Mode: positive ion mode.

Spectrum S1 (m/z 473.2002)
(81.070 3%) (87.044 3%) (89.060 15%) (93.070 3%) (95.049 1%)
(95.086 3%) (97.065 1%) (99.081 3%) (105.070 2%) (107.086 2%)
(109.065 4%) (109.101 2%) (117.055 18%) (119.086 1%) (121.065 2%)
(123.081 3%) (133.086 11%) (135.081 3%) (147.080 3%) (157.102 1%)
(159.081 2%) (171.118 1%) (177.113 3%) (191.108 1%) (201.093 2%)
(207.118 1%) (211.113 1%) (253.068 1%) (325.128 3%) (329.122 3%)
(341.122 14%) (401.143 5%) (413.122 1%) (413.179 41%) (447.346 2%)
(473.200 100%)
By mass alone: 147.080 C10H11O+, 135.081 C9H11O+, 133.086 C6H13O3+, 123.081 C8H11O+, 121.065 C8H9O+, 117.055 C5H9O3+, 109.101 C8H13+, 109.065 C7H9O+, 107.086 C8H11+, 105.070 C8H9+, 99.081 C6H11O+, 95.086 C7H11+, 93.070 C7H9+, 89.060 C4H9O2+, 87.044 C4H7O2+, 81.070 C6H9+. Often a marker: 133.086 (polyethylene glycol unit), 89.060 (polyethylene glycol unit); isomers are possible. Retention 405 s.

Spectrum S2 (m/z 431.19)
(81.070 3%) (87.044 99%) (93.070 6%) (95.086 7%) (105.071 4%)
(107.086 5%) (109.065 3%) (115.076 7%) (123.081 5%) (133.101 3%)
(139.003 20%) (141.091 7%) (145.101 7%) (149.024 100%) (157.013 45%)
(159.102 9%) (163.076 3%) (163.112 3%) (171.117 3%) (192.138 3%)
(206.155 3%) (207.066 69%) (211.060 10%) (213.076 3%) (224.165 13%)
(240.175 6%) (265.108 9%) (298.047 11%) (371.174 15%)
By mass alone: 159.102 C8H15O3+, 157.013 C6H5O5+, 145.101 C11H13+, 141.091 C8H13O2+, 123.081 C8H11O+, 115.076 C6H11O2+, 95.086 C7H11+, 93.070 C7H9+, 87.044 C4H7O2+. Retention 468 s.

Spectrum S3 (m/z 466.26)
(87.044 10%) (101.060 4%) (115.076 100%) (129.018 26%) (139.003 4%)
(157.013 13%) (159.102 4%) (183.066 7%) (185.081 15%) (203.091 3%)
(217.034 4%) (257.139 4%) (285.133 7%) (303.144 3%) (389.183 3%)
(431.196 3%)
By mass alone: 157.013 C6H5O5+, 129.018 C5H5O4+, 115.076 C6H11O2+, 87.044 C4H7O2+. Retention 473 s.

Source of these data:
Source given for the study: environmental samples
Acquired on: Q Exactive
Preparation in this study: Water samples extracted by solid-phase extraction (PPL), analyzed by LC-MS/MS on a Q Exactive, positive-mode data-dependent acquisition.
Setting: coral reef, Moorea
Extract: solid-phase extraction (PPL)
Material: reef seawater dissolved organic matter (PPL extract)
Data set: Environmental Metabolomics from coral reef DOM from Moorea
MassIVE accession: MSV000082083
